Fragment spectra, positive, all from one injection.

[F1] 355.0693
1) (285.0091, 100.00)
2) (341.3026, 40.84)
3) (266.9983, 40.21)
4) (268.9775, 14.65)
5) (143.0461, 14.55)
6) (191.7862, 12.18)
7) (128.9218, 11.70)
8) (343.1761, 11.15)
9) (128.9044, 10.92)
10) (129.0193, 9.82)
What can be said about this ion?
Likely siloxane background ion. A better scan would help confirm this. (p = 0.93). It comes off at 0.2 min.

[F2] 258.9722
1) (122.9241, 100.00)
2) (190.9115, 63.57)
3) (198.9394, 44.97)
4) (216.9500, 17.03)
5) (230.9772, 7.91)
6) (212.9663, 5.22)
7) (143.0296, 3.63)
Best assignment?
Likely inorganic or metal-containing ion. (p = 0.80). It comes off at 0.9 min.

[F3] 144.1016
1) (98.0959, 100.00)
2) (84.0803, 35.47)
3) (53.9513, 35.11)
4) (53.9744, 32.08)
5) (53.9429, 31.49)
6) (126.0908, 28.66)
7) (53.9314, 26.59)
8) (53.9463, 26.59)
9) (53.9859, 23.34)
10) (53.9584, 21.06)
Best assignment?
Ion formula C7H14NO2+; adduct and structure open. Much of the strong signal is not assigned to this ion. It comes off at 1.1 min.

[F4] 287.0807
1) (177.0669, 100.00) "C7H14O3P+"
2) (191.7688, 13.26)
3) (143.0341, 9.59)
4) (262.7461, 8.83)
5) (128.8314, 8.12)
6) (128.9297, 8.07)
7) (128.9732, 7.64) "C4H2O3P+"
8) (128.8434, 7.36)
9) (128.8605, 6.66)
10) (70.9211, 6.38)
Which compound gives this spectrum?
Ion formula probably C9H21O6P2+. A better scan would help confirm this. (p = 0.73). It comes off at 1.2 min.
Candidates for C9H20O6P2 [M+H]+, with the chance of each: CCC1(COP(C)(=O)OC)COP(C)(=O)OC1, p=0.29; none of these, p=0.71

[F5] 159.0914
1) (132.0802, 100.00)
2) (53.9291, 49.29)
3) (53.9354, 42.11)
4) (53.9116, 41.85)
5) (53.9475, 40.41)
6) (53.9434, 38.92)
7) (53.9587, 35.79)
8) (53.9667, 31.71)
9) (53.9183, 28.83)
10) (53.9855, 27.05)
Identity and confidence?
Ion formula C10H11N2+; adduct and structure open. Much of the strong signal is not assigned to this ion. It comes off at 3.8 min.

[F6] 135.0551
1) (124.0389, 100.00)
2) (106.0283, 86.67) "C6H4NO+"
3) (78.0334, 20.90) "C5H4N+"
4) (53.9539, 6.84)
5) (53.9435, 6.58)
6) (96.0440, 6.23) "C5H6NO+"
7) (107.0849, 5.83)
8) (53.9361, 5.72)
9) (53.9578, 5.68)
10) (53.9289, 5.66)
What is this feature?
Ion C7H7N2O+, likely [M+H]+ of C7H6N2O; structure open. A better scan would help confirm this. (p = 0.72). It comes off at 4.1 min.

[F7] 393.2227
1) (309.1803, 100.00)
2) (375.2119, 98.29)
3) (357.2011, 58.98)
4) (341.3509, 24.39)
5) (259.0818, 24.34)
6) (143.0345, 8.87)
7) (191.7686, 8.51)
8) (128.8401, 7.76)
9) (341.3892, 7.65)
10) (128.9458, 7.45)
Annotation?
Neutral losses: H2O to 375.2119, 2 H2O to 357.2011. Tentative formulas, best first: C17H33N2O8+, score 0.89. The first would be C17H32N2O8 as [M+H]+. Under C17H33N2O8+: peaks explained: 375.2119 C17H31N2O7+, 357.2011 C17H29N2O6+, 309.1803 C16H25N2O4+. It comes off at 4.1 min.

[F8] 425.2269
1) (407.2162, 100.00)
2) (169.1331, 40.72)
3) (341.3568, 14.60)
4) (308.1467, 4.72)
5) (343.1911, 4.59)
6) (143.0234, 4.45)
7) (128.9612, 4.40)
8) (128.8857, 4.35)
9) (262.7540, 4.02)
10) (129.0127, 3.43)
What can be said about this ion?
Neutral losses: H2O to 407.2162. It comes off at 4.5 min.

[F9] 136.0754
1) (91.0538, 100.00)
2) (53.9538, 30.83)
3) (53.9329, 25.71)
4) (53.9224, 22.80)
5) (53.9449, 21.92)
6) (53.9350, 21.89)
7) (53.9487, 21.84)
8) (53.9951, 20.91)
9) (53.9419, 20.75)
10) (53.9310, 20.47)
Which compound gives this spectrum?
Ion formula C8H10NO+; adduct and structure open. Much of the strong signal is not assigned to this ion. It comes off at 4.9 min.

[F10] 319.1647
1) (176.0700, 100.00) "C10H10NO2+"
2) (260.0912, 90.48) "C14H14NO4+"
3) (130.0646, 76.32) "C9H8N+"
Best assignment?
Ion C17H23N2O4+, likely [M+H]+ of C17H22N2O4; structure open. (p = 0.76). It comes off at 5.3 min.
Candidates for C17H22N2O4 [M+H]+, with the chance of each: C[N+](C)(C)CC(CC(=O)[O-])OC(=O)Cc1c[nH]c2ccccc12, p=0.49; none of these, p=0.51

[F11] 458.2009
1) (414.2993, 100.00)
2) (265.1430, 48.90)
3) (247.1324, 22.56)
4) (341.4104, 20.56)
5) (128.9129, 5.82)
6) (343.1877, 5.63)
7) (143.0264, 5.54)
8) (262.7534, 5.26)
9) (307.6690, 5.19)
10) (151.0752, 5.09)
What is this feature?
Ion formula probably C21H32NO10+. A better scan would help confirm this. Much of the strong signal is not assigned to this ion. It comes off at 6.7 min.

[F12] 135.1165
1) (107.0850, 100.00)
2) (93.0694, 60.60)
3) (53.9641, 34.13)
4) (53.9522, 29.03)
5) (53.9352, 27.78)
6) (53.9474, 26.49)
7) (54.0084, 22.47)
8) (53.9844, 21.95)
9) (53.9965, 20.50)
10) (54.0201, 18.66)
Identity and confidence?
Ion formula probably C10H15+. Much of the strong signal is not assigned to this ion. It comes off at 7.4 min.

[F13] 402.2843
1) (181.1583, 100.00) "C12H21O+"
2) (325.1996, 61.77) "C18H29O5+"
3) (241.1795, 58.74) "C14H25O3+"
4) (341.3871, 37.30)
5) (163.1477, 29.03) "C12H19+"
6) (223.1684, 20.18) "C14H23O2+"
7) (128.8599, 15.10)
8) (343.1714, 13.35)
9) (191.7748, 12.72)
10) (143.0390, 12.70)
Which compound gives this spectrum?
Ion formula probably C21H40NO6+. (p = 0.84). It comes off at 8.0 min.

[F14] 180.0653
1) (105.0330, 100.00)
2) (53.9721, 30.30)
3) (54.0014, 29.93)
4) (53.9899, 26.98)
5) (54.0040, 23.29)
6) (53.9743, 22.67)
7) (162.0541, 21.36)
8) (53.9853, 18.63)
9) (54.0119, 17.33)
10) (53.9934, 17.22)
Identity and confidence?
Ion formula C9H10NO3+; adduct and structure open. A better scan would help confirm this. Much of the strong signal is not assigned to this ion. It comes off at 8.8 min.

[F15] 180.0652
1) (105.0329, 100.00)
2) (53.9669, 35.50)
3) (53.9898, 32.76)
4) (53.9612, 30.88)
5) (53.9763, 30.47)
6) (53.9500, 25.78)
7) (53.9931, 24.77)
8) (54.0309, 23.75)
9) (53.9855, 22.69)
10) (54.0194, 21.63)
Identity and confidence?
Ion formula C9H10NO3+; adduct and structure open. A better scan would help confirm this. Much of the strong signal is not assigned to this ion. It comes off at 9.6 min.

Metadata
Sample origin: Homo sapiens
Acquired on: LTQ Orbitrap
Material: urine
Time: 360 min
Method: positive ionization, DDA, LTQ Orbitrap
Treatment: blueberry (Vaccinium corymbosum) supplement
Study: FBMN Bilberry Blueberry Intervention Human Trial Urine
